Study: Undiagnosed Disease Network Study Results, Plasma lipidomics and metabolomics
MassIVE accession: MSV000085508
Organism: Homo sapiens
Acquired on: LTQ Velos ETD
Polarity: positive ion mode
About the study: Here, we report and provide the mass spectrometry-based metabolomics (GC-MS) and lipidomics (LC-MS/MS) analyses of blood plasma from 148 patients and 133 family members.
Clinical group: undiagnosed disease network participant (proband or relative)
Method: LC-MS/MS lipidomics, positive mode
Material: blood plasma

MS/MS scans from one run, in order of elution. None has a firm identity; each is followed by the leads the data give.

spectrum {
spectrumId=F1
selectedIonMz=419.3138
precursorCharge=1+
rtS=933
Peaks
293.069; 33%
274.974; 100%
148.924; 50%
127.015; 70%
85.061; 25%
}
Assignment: Ion formula probably C26H43O4+. A better scan would help confirm this. Some main peaks are unassigned, so the spectrum may be mixed.

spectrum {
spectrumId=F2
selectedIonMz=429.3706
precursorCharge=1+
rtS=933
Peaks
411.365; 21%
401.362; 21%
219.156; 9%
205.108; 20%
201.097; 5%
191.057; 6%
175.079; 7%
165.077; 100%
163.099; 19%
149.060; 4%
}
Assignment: Ion formula C29H49O2+; adduct and structure open. A better scan would help confirm this. Some main peaks are unassigned, so the spectrum may be mixed.

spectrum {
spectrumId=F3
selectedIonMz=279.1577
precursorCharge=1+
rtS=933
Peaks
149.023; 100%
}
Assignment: Ion C16H23O4+, likely [M+H]+ of C16H22O4; structure open. Likely class: Benzene and substituted derivatives. A better scan would help confirm this.
Peaks: 149.023 = C8H5O3+ (loss of C8H18O)
Structure candidates for C16H22O4 [M+H]+, most likely first: Diisobutyl phthalate, CC(C)COC(=O)c1ccccc1C(=O)OCC(C)C (27%) | Dibutyl phthalate, CCCCOC(=O)c1ccccc1C(=O)OCCCC (6%) | Octyl hydrogen phthalate, CCCCCCCCOC(=O)c1ccccc1C(=O)O (5%) | none of these (62%)

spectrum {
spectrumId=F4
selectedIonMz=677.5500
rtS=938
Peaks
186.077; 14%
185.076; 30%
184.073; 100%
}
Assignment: Reads as inorganic or metal-containing ion. A better scan would help confirm this.

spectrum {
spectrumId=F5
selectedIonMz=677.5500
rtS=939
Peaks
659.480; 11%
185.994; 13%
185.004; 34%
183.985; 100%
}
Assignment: Reads as inorganic or metal-containing ion. A better scan would help confirm this.

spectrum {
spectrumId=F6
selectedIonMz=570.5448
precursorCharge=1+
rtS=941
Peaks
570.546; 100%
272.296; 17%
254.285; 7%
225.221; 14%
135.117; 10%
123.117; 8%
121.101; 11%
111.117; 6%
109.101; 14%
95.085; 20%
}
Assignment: Low-mass fragments fit 135.117 C10H15+, 123.117 C9H15+, 121.101 C9H13+, 111.117 C8H15+, 109.101 C8H13+, 95.085 C7H11+. Formula: undetermined. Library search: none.

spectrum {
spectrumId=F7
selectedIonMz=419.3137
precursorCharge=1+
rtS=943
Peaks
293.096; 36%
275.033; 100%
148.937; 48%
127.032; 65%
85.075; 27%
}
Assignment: Ion formula C26H43O4+; adduct and structure open. A better scan would help confirm this. Some main peaks are unassigned, so the spectrum may be mixed.

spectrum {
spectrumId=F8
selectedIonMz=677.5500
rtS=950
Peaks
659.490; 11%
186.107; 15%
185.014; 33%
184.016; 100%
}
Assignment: Reads as inorganic or metal-containing ion. A better scan would help confirm this.

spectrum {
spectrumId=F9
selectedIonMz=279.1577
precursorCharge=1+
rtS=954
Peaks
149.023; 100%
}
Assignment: Ion C16H23O4+, likely [M+H]+ of C16H22O4; structure open.
Peaks: 149.023 = C8H5O3+ (loss of C8H18O)
Structure candidates for C16H22O4 [M+H]+, most likely first: Dibutyl phthalate, CCCCOC(=O)c1ccccc1C(=O)OCCCC (27%) | Octyl hydrogen phthalate, CCCCCCCCOC(=O)c1ccccc1C(=O)O (7%) | Diisobutyl phthalate, CC(C)COC(=O)c1ccccc1C(=O)OCC(C)C (7%) | none of these (59%)

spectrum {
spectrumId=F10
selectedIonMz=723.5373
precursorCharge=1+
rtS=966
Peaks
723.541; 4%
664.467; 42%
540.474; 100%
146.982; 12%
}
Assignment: A weak lead: SM 34:2;O2, C39H77N2O6P, [M+Na]+.
Peaks: 723.541 = precursor | 664.467 = C36H68NNaO6P+ (loss of C3H9N) | 146.982 = C2H5NaO4P+

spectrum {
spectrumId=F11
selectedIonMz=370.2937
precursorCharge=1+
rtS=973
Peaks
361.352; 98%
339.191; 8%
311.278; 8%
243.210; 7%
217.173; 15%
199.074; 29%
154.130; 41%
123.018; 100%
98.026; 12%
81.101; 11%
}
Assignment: Ion formula probably C21H40NO4+. A better scan would help confirm this. Some main peaks are unassigned, so the spectrum may be mixed.

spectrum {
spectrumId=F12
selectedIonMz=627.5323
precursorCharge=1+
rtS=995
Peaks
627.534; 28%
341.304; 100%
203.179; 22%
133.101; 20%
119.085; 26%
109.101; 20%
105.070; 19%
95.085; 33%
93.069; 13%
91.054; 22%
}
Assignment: Ion formula probably C41H71O4+.
Peaks: 627.534 = precursor | 341.304 = C21H41O3+ | 203.179 = C15H23+ | 133.101 = C10H13+ | 119.085 = C9H11+ | 109.101 = C8H13+ | 105.070 = C8H9+ | 95.085 = C7H11+ | 93.069 = C7H9+ | 91.054 = C7H7+

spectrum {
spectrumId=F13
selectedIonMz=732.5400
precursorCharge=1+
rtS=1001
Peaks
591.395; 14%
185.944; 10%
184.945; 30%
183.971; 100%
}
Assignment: Ion formula probably C40H77NO8P+. What was isolated is the M+2 isotope of that ion.

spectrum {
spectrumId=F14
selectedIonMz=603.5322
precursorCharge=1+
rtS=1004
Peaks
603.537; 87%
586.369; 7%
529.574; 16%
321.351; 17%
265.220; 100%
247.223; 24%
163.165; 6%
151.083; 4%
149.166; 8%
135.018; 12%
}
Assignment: Ion formula C39H71O4+; adduct and structure open. A better scan would help confirm this. Some main peaks are unassigned, so the spectrum may be mixed.

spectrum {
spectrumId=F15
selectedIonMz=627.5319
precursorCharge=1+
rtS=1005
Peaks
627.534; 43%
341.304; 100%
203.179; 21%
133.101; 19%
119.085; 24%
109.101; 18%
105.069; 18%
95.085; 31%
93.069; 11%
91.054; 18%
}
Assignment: Ion formula probably C41H71O4+.
Peaks: 627.534 = precursor | 341.304 = C21H41O3+ | 203.179 = C15H23+ | 133.101 = C10H13+ | 119.085 = C9H11+ | 109.101 = C8H13+ | 105.069 = C8H9+ | 95.085 = C7H11+ | 93.069 = C7H9+ | 91.054 = C7H7+

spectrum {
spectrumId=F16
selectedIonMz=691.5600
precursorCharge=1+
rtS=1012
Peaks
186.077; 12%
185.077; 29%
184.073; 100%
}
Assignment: Reads as inorganic or metal-containing ion. A better scan would help confirm this.

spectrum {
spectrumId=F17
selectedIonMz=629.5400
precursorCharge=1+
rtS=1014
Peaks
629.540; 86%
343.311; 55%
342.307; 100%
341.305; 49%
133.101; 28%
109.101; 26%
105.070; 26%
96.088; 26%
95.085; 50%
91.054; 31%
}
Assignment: Low-mass fragments fit 133.101 C10H13+, 109.101 C8H13+, 105.070 C8H9+, 95.085 C7H11+, 91.054 C7H7+. Commonly read as 91.054 (benzyl or tropylium), though other structures fit. Formula: undetermined. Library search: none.

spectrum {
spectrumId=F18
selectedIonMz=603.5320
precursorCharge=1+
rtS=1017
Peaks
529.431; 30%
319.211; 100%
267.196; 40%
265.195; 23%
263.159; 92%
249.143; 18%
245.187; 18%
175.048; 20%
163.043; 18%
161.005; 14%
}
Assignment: Ion formula C39H71O4+; adduct and structure open. A better scan would help confirm this.

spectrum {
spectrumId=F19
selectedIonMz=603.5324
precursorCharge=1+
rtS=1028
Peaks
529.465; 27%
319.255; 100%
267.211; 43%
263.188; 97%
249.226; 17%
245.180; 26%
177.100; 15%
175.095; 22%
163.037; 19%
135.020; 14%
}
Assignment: Ion formula probably C39H71O4+.

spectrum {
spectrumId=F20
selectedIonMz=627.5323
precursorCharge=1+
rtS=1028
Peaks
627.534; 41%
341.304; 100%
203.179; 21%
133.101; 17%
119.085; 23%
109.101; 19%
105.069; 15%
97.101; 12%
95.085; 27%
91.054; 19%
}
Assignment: Ion formula probably C41H71O4+.
Peaks: 627.534 = precursor | 341.304 = C21H41O3+ | 203.179 = C15H23+ | 133.101 = C10H13+ | 119.085 = C9H11+ | 109.101 = C8H13+ | 105.069 = C8H9+ | 97.101 = C7H13+ | 95.085 = C7H11+ | 91.054 = C7H7+

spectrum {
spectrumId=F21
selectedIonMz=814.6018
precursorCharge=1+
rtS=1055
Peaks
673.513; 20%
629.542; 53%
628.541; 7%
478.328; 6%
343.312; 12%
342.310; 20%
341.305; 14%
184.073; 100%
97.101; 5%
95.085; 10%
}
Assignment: Low-mass fragments fit 97.101 C7H13+, 95.085 C7H11+. Formula: undetermined. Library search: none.

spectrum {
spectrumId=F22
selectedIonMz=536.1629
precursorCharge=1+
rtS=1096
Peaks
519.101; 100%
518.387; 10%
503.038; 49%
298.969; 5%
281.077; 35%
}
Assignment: Reads as siloxane background ion. A better scan would help confirm this.

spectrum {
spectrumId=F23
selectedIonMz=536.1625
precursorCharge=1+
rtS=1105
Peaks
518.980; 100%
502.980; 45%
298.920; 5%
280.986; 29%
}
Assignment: Reads as siloxane background ion. A better scan would help confirm this.

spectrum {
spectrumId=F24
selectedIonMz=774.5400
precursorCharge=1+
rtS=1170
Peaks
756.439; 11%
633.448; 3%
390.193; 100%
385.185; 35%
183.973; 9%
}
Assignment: Ion formula C45H77NO7P+; adduct and structure open. Likely class: Glycerophospholipids. A better scan would help confirm this.
Peaks: 390.193 = C22H31O4P+•

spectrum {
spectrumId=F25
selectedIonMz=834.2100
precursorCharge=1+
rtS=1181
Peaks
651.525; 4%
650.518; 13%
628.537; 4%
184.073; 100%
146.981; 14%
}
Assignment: Reads as siloxane background ion. A better scan would help confirm this.

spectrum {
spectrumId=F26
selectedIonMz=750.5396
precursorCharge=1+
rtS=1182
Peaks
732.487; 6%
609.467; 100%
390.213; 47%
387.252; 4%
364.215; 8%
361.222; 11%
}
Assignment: Ion formula C43H77NO7P+; adduct and structure open. A better scan would help confirm this.

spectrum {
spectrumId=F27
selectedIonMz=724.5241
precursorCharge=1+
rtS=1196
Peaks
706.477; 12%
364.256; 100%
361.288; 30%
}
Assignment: Ion formula probably C41H75NO7P+.

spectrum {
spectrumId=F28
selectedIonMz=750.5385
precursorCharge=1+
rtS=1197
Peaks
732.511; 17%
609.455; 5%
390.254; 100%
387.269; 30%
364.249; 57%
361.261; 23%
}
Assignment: Ion formula probably C43H77NO7P+. Likely class: Glycerophospholipids. A better scan would help confirm this.
Peaks: 387.269 = C28H35O+ | 364.249 = C21H34NO4+ | 361.261 = C22H35NO3+•

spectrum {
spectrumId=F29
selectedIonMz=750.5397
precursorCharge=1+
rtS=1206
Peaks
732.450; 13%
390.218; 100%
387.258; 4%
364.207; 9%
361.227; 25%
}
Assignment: Ion formula C43H77NO7P+; adduct and structure open. Likely class: Glycerophospholipids. A better scan would help confirm this.
Peaks: 390.218 = C22H33NO3P+ | 364.207 = C27H26N+

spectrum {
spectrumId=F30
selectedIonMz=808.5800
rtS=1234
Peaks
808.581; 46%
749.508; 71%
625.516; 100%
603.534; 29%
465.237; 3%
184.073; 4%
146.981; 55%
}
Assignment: Ion formula probably C44H84NNaO8P+. Likely class: Glycerophospholipids.
Peaks: 808.581 = precursor | 749.508 = C41H75NaO8P+ (loss of C3H9N) | 603.534 = C39H71O4+ | 146.981 = C2H5NaO4P+

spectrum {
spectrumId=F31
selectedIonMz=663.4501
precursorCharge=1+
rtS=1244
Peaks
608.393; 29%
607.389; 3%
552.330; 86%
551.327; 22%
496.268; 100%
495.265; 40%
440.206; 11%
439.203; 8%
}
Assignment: [M+H]+ of C42H63O4P, probably Tris(2,4-di-tert-butylphenyl)phosphate, CC(C)(C)c1ccc(OP(=O)(Oc2ccc(C(C)(C)C)cc2C(C)(C)C)Oc2ccc(C(C)(C)C)cc2C(C)(C)C)c(C(C)(C)C)c1. Some main peaks are unassigned, so the spectrum may be mixed.

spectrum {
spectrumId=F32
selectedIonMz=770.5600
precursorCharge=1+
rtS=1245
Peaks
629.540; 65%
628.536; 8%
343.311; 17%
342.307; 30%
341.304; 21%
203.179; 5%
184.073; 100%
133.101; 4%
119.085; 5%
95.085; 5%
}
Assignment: Low-mass fragments fit 119.085 C9H11+, 95.085 C7H11+. Formula: undetermined. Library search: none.

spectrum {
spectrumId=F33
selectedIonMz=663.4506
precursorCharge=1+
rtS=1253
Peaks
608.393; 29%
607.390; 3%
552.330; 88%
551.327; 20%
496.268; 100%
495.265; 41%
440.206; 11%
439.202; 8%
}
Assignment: [M+H]+ of C42H63O4P, probably Tris(2,4-di-tert-butylphenyl)phosphate, CC(C)(C)c1ccc(OP(=O)(Oc2ccc(C(C)(C)C)cc2C(C)(C)C)Oc2ccc(C(C)(C)C)cc2C(C)(C)C)c(C(C)(C)C)c1. Some main peaks are unassigned, so the spectrum may be mixed.

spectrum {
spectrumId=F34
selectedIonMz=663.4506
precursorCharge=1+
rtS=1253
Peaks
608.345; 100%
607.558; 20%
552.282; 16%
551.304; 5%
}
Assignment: Ion formula C42H64O4P+; adduct and structure open. A better scan would help confirm this. Some main peaks are unassigned, so the spectrum may be mixed.
